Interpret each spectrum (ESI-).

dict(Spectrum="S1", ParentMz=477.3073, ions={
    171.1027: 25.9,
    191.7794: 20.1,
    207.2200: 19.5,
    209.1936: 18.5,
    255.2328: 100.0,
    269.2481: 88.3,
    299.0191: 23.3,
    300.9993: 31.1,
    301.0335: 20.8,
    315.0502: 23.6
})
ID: Ion formula probably C24H45O9-. Energy setting: 27.5.

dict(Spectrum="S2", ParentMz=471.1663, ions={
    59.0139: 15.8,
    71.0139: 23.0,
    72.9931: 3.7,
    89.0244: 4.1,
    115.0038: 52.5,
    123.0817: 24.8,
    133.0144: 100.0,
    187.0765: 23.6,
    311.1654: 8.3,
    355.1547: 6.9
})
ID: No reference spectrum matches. Formula: undetermined. Small ions: 123.0817 C8H11O-, 115.0038 C4H3O4-, 71.0139 C3H3O2-, 59.0139 C2H3O2-. Energy setting: 27.5.

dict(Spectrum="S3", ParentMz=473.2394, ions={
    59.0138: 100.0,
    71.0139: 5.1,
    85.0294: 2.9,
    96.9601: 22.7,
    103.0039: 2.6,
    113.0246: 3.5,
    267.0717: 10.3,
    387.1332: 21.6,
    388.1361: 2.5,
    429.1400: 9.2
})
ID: Ion formula probably C23H37O10-. Energy setting: 27.5.
Assigned peaks: 59.0138 C2H3O2- | 71.0139 C3H3O2-

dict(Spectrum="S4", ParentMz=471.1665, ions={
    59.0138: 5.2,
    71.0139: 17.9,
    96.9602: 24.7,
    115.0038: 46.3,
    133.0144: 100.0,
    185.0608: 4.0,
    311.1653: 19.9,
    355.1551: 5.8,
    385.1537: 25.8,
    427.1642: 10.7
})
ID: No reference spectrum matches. Formula: undetermined. Small ions: 115.0038 C4H3O4-, 71.0139 C3H3O2-, 59.0138 C2H3O2-. Energy setting: 27.5.

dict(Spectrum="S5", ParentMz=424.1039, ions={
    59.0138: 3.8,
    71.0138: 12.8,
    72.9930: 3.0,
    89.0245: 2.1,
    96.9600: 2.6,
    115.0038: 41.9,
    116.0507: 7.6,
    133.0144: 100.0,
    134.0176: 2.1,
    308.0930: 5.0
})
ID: Ion formula probably C22H18NO8-. Energy setting: 27.5.
Assigned peaks: 71.0138 C3H3O2- | 115.0038 C4H3O4- | 116.0507 C8H6N- | 133.0144 C4H5O5- | 308.0930 C18H14NO4-

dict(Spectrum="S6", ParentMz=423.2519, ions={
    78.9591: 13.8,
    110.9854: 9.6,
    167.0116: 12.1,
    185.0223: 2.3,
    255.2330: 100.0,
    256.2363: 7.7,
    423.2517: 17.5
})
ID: Tentatively CCCCCCCCCCCCCCCC(=O)OCC(O)COP(=O)(O)OC or a related isomer (C20H41O7P, [M-H]-). Likely class: Glycerophospholipids. Energy setting: 27.5.
Assigned peaks: 78.9591 O3P- | 110.9854 CH4O4P- | 167.0116 C4H8O5P- | 255.2330 C16H31O2- | 423.2517 C20H40O7P- precursor
Candidates for C20H41O7P [M-H]-, with the chance of each: 0.56 CCCCCCCCCCCCCCCC(=O)OCC(O)COP(=O)(O)OC | 0.04 CCCCCCCCCCCCCCCC(=O)OC(CO)COP(=O)(O)OC (in silico) | 0.04 (2-methoxy-3-phosphonooxypropyl) hexadecanoate, CCCCCCCCCCCCCCCC(=O)OCC(COP(=O)(O)O)OC | 0.36 not listed

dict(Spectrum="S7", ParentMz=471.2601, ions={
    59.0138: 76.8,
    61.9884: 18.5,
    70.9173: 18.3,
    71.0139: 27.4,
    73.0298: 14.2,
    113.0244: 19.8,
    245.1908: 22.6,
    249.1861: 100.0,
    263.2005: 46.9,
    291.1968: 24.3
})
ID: Ion formula probably C24H39O9-. Energy setting: 27.5.
Assigned peaks: 59.0138 C2H3O2- | 71.0139 C3H3O2- | 73.0298 C3H5O2- | 113.0244 C5H5O3- | 245.1908 C17H25O- | 249.1861 C16H25O2- | 291.1968 C18H27O3-

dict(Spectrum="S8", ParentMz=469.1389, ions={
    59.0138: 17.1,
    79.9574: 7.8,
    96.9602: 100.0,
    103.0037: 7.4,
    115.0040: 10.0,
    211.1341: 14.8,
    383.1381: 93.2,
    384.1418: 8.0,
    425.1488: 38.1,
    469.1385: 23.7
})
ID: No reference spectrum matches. Formula: undetermined. Small ions: 115.0040 C4H3O4-, 103.0037 C3H3O4-, 59.0138 C2H3O2-. Energy setting: 27.5.

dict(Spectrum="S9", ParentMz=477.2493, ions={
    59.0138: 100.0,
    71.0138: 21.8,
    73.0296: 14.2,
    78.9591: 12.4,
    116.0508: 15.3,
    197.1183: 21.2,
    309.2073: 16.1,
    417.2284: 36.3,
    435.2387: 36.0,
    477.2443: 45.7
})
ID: Ion formula probably C26H37O8-. Energy setting: 27.5.
Assigned peaks: 59.0138 C2H3O2- | 71.0138 C3H3O2- | 73.0296 C3H5O2- | 197.1183 C11H17O3- | 309.2073 C18H29O4- | 417.2284 C24H33O6- | 435.2387 C24H35O7-

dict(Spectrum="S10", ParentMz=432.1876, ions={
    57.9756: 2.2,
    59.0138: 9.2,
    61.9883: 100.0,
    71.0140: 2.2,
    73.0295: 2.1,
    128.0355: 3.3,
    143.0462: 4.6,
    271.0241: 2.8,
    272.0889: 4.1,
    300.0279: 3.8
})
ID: Ion formula probably C19H30NO10-. Energy setting: 27.5.
Assigned peaks: 59.0138 C2H3O2-

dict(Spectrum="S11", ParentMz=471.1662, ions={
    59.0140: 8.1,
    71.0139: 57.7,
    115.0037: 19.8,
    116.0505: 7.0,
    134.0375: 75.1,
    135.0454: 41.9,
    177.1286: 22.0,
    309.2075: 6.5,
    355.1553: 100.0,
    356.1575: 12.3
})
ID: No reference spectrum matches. Formula: undetermined. Small ions: 116.0505 C8H6N-, 115.0037 C4H3O4-, 71.0139 C3H3O2-, 59.0140 C2H3O2-. Energy setting: 27.5.

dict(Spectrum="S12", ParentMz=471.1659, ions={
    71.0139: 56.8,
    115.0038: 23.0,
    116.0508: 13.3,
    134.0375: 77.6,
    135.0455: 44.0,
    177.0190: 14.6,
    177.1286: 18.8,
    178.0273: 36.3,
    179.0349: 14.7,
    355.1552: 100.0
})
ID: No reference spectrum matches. Formula: undetermined. Small ions: 116.0508 C8H6N-, 115.0038 C4H3O4-, 71.0139 C3H3O2-. Energy setting: 27.5.

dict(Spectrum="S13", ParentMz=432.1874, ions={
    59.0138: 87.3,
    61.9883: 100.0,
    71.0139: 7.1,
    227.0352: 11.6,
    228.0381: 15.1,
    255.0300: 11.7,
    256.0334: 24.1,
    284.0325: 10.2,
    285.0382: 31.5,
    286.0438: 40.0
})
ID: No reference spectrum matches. Formula: undetermined. Small ions: 71.0139 C3H3O2-, 59.0138 C2H3O2-. Energy setting: 27.5.

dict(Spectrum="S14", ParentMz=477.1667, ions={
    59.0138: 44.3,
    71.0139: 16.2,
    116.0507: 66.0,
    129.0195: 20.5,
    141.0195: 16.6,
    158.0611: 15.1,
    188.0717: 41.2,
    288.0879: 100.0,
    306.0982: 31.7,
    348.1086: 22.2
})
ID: Ion formula probably C26H25N2O7-. Energy setting: 27.5.
Assigned peaks: 59.0138 C2H3O2- | 71.0139 C3H3O2- | 116.0507 C8H6N- | 129.0195 C5H5O4- | 141.0195 C6H5O4- | 158.0611 C10H8NO- | 188.0717 C11H10NO2- | 288.0879 C15H14NO5- | 306.0982 C15H16NO6-

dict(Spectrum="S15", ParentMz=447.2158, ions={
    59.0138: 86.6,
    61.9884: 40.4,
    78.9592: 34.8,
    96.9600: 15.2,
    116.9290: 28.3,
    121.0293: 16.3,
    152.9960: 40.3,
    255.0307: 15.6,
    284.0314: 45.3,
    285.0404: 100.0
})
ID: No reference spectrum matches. Formula: undetermined. Small ions: 121.0293 C7H5O2-, 59.0138 C2H3O2-. Energy setting: 27.5.

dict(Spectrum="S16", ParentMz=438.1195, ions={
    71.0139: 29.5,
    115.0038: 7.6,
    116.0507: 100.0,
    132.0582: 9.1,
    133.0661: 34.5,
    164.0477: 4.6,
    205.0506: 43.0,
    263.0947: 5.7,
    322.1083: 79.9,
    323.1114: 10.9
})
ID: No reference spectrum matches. Formula: undetermined. Small ions: 116.0507 C8H6N-, 115.0038 C4H3O4-, 71.0139 C3H3O2-. Energy setting: 27.5.

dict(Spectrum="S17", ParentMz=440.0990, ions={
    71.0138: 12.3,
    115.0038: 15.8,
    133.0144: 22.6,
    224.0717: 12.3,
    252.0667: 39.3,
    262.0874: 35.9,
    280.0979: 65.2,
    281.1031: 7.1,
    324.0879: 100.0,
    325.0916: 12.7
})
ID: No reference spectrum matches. Formula: undetermined. Small ions: 115.0038 C4H3O4-, 71.0138 C3H3O2-. Energy setting: 27.5.

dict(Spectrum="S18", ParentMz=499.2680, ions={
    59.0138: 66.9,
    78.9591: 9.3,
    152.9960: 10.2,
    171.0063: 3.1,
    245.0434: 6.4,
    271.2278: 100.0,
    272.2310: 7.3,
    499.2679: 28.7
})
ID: Tentatively the lipid LPG 16:0;O (C22H45O10P, [M-H]-). Energy setting: 27.5.
Assigned peaks: 59.0138 C2H3O2- | 78.9591 O3P- | 152.9960 C3H6O5P- | 245.0434 C6H14O8P- | 271.2278 C16H31O3- | 499.2679 C22H44O10P- precursor

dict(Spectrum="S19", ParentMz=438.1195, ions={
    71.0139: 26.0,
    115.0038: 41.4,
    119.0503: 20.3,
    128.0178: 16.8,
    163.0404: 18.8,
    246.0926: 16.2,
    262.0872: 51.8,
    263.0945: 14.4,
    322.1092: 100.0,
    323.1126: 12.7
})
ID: Ion formula probably C23H20NO8-. Energy setting: 27.5.
Assigned peaks: 71.0139 C3H3O2- | 115.0038 C4H3O4- | 119.0503 C8H7O- | 163.0404 C9H7O3- | 246.0926 C17H12NO- | 262.0872 C17H12NO2- | 322.1092 C19H16NO4-

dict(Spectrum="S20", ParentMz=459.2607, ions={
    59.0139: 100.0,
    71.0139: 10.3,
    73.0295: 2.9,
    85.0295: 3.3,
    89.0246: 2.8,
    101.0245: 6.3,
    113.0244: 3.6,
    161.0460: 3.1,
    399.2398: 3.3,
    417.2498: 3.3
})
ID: Likely formula C23H40O9 ([M-H]-, ion C23H39O9-). Energy setting: 27.5.
Assigned peaks: 59.0139 C2H3O2- | 71.0139 C3H3O2- | 101.0245 C4H5O3-

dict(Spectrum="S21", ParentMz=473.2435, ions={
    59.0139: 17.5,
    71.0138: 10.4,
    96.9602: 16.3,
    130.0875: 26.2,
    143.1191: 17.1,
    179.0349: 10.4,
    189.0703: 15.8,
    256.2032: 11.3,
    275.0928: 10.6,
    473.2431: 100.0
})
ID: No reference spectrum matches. Formula: undetermined. Small ions: 143.1191 C7H15N2O-, 130.0875 C6H12NO2-, 71.0138 C3H3O2-, 59.0139 C2H3O2-. Energy setting: 27.5.

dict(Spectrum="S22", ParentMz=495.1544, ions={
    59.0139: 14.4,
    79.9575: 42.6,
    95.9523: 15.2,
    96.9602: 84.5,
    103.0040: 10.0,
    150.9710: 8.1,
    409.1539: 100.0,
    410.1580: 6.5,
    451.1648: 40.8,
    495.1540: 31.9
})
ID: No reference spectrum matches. Formula: undetermined. Neutral losses: CO2 to 451.1648, C3H2O3 to 409.1539. Small ions: 103.0040 C3H3O4-, 59.0139 C2H3O2-. Energy setting: 27.5.

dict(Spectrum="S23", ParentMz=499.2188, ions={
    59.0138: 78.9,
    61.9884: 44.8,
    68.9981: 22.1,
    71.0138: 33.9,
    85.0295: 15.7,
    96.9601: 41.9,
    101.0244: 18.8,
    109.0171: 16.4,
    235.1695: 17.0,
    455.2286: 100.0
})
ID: Ion formula probably C24H35O11-. Energy setting: 27.5.
Assigned peaks: 59.0138 C2H3O2- | 68.9981 C3HO2- | 71.0138 C3H3O2- | 85.0295 C4H5O2- | 101.0244 C4H5O3- | 455.2286 C23H35O9-

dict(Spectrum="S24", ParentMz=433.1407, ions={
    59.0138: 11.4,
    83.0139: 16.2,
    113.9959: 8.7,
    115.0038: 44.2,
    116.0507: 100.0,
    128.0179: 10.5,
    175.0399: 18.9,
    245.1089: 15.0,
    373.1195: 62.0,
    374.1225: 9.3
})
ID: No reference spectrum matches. Formula: undetermined. Neutral losses: C2H4O2 to 373.1195. Small ions: 116.0507 C8H6N-, 115.0038 C4H3O4-, 83.0139 C4H3O2-, 59.0138 C2H3O2-. Energy setting: 27.5.

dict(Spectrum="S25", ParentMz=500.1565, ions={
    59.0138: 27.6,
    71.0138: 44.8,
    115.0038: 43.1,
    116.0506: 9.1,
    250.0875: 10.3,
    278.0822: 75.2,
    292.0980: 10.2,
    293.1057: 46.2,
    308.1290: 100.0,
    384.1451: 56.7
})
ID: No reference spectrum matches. Formula: undetermined. Small ions: 116.0506 C8H6N-, 115.0038 C4H3O4-, 71.0138 C3H3O2-, 59.0138 C2H3O2-. Energy setting: 27.5.

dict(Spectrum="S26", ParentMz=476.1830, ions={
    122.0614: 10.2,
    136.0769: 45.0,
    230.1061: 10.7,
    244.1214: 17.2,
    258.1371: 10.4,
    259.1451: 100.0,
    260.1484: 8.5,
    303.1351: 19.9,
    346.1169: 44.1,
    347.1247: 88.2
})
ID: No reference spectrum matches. Formula: undetermined. Small ions: 136.0769 C8H10NO-, 122.0614 C7H8NO-. Energy setting: 27.5.

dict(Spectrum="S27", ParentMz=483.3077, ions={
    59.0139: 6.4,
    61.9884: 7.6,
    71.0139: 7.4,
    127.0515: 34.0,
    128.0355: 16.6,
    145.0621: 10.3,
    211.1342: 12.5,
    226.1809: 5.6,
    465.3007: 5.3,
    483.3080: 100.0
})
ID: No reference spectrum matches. Formula: undetermined. Small ions: 145.0621 C5H9N2O3-, 128.0355 C5H6NO3-, 127.0515 C5H7N2O2-, 71.0139 C3H3O2-, 59.0139 C2H3O2-. Energy setting: 27.5.

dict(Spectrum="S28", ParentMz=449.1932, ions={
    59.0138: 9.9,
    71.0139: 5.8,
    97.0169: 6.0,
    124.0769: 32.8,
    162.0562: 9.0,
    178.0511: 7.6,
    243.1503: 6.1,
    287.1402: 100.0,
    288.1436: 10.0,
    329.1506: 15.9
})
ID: Likely formula C22H30N2O8 ([M-H]-, ion C22H29N2O8-). Energy setting: 27.5.
Assigned peaks: 59.0138 C2H3O2- | 71.0139 C3H3O2- | 124.0769 C7H10NO- | 162.0562 C9H8NO2- | 178.0511 C9H8NO3- | 243.1503 C15H19N2O- | 287.1402 C16H19N2O3- | 329.1506 C18H21N2O4-

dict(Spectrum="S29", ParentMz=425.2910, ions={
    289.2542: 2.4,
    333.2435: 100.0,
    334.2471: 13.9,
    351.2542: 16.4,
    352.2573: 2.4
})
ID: Ion formula probably C24H41O6-. Energy setting: 27.5.
Assigned peaks: 333.2435 C21H33O3- | 351.2542 C21H35O4-

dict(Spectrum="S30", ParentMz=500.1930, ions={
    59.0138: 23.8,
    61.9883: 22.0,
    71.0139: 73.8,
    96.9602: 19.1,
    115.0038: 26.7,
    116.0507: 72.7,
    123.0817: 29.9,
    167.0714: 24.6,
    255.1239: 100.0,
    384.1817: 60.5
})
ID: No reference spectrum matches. Formula candidates: C26H30NO9- (86% of fragment height). Under C26H30NO9-: assigned ions: 384.1817 C22H26NO5-, 255.1239 C13H19O5-, 167.0714 C9H11O3-, 123.0817 C8H11O-, 116.0507 C8H6N-, 115.0038 C4H3O4-, 71.0139 C3H3O2-, 59.0138 C2H3O2-. Energy setting: 27.5.

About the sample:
Species named by the depositors: Raphanus sativus
MS platform: Q Exactive
Title: Reference metabolome of Raphanus sativus, several tissues, redundant spectra removed
